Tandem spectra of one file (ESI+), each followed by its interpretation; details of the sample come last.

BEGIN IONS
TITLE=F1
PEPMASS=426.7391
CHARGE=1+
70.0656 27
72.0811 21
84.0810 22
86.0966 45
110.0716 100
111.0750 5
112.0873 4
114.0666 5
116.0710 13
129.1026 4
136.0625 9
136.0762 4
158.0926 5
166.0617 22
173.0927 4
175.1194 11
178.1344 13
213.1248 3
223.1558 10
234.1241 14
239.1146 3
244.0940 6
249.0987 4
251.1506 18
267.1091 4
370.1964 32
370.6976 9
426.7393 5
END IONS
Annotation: Small ions: 136.0625 C5H6N5+, 116.0710 C5H10NO2+, 114.0666 C4H8N3O+, 110.0716 C5H8N3+, 86.0966 C5H12N+, 84.0810 C5H10N+, 72.0811 C4H10N+, 70.0656 C4H8N+. Commonly read as 110.0716 (histidine immonium), 86.0966 (leucine or isoleucine immonium), 84.0810 (lysine or pipecolate immonium), though other structures fit. Retention time: 1.2 min.

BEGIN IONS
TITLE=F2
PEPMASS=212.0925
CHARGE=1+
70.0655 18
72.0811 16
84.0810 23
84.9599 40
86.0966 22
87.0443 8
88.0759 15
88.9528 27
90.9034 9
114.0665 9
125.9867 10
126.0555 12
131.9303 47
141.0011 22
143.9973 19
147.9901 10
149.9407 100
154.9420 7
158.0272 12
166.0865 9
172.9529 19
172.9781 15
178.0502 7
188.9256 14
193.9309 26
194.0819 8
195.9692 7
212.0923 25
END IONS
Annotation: Tentative composition C10H14NO4+. The call may need more than this one scan. Some main peaks are unassigned, so the spectrum may be mixed. Retention time: 1.0 min.

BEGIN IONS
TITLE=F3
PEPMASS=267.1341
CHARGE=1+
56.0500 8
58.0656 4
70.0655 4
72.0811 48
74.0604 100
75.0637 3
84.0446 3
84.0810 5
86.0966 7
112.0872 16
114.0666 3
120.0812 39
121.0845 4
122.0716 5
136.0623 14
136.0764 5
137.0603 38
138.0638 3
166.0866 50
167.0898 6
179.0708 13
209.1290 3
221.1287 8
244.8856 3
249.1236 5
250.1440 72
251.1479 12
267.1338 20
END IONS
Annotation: Fragments: 179.0708 C10H11O3+, 166.0866 C9H12NO2+, 137.0603 C8H9O2+, 120.0812 C8H10N+, 74.0604 C3H8NO+, 72.0811 C4H10N+. [M+H]+ of C13H18N2O4; probably H-Thr-Phe-OH, CC(O)C(N)C(=O)NC(Cc1ccccc1)C(=O)O or a near isomer. Retention time: 1.0 min.
Chance of each structure for C13H18N2O4 [M+H]+: H-Thr-Phe-OH, CC(O)C(N)C(=O)NC(Cc1ccccc1)C(=O)O 0.80 | other 0.20

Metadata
Organism: Mus musculus
Acquired on: Q-Exactive
Material: feces
Genotype: Apoe knockout
Study: ApoEKO IHC mousegut
